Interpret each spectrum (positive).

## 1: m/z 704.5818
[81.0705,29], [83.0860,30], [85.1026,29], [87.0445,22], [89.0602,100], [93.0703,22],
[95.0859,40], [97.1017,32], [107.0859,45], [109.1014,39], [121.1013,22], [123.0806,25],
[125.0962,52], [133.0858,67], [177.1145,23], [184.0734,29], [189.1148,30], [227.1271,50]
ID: By mass alone: 133.0858 C6H13O3+, 125.0962 C8H13O+, 123.0806 C8H11O+, 121.1013 C9H13+, 109.1014 C8H13+, 107.0859 C8H11+, 97.1017 C7H13+, 95.0859 C7H11+, 93.0703 C7H9+, 89.0602 C4H9O2+, 87.0445 C4H7O2+, 83.0860 C6H11+, 81.0705 C6H9+. Observed at 306 s.

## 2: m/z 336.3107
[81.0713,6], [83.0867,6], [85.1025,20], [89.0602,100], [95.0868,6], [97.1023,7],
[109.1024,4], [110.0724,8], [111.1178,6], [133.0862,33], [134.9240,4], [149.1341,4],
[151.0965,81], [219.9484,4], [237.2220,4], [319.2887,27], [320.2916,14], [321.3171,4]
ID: By mass alone: 151.0965 C6H15O4+, 133.0862 C6H13O3+, 89.0602 C4H9O2+. Observed at 387 s.

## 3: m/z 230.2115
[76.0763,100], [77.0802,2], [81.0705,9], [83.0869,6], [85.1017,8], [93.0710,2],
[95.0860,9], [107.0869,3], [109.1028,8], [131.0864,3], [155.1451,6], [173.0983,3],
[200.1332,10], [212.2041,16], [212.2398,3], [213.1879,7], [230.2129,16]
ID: C13H28NO2+; most likely C13H27NO2 as [M+H]+. No structure assigned. Class: Fatty Acyls. This scan alone may not settle the call. Observed at 271 s.
Peak formulas, by exact mass: 76.0763 C3H10NO+; 81.0705 C6H9+; 85.1017 C6H13+; 95.0860 C7H11+; 230.2129 precursor
Ranked candidates for C13H27NO2 [M+H]+: N-(2-hydroxypropyl)decanamide, CCCCCCCCCC(=O)NCC(C)O 46%; none of these 54%

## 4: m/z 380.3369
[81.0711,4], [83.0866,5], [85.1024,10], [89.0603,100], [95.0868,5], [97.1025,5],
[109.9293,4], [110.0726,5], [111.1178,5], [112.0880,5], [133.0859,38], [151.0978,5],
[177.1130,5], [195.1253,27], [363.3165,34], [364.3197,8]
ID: [M+NH4]+ of C20H42O5; probably 3,6,9,12-Tetraoxatetracosan-1-ol, CCCCCCCCCCCCOCCOCCOCCOCCO or a near isomer. Class: Organooxygen compounds. Observed at 386 s.
Peak formulas, by exact mass: 111.1178 C8H15+
Ranked candidates for C20H42O5 [M+NH4]+: 3,6,9,12-Tetraoxatetracosan-1-ol, CCCCCCCCCCCCOCCOCCOCCOCCO 81%; 2-[2-[2-[2-(3-methylundecoxy)ethoxy]ethoxy]ethoxy]ethanol, CCCCCCCCC(C)CCOCCOCCOCCOCCO 6%; none of these 13%

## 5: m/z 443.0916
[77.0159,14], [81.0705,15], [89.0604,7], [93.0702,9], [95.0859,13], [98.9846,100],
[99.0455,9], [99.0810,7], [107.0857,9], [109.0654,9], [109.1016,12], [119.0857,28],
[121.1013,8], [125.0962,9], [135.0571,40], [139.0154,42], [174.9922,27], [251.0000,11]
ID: By mass alone: 125.0962 C8H13O+, 121.1013 C9H13+, 119.0857 C9H11+, 109.1016 C8H13+, 109.0654 C7H9O+, 107.0857 C8H11+, 99.0810 C6H11O+, 95.0859 C7H11+, 93.0702 C7H9+, 89.0604 C4H9O2+, 81.0705 C6H9+. Tentative formulas, best first: C23H21Cl2N2O3+ (96% of fragment height). Observed at 310 s.

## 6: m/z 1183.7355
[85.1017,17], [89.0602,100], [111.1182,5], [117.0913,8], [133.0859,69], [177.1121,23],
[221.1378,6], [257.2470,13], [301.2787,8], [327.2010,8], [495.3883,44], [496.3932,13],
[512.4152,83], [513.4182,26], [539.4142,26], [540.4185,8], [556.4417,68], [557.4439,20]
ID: By mass alone: 133.0859 C6H13O3+, 117.0913 C6H13O2+, 89.0602 C4H9O2+, 85.1017 C6H13+. Observed at 327 s.

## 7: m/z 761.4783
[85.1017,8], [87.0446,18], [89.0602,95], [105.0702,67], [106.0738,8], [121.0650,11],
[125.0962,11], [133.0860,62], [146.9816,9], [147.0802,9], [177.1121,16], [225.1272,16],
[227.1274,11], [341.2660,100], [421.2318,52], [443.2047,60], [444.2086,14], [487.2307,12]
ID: By mass alone: 133.0860 C6H13O3+, 125.0962 C8H13O+, 121.0650 C8H9O+, 105.0702 C8H9+, 89.0602 C4H9O2+, 87.0446 C4H7O2+, 85.1017 C6H13+. Observed at 319 s.

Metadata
Listed for the study as a whole: Homo sapiens, environmental samples
MS platform: Orbitrap (Q-Exactive)
Study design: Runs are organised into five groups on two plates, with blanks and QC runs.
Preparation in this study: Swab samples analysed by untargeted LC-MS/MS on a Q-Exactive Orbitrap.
Material: swab
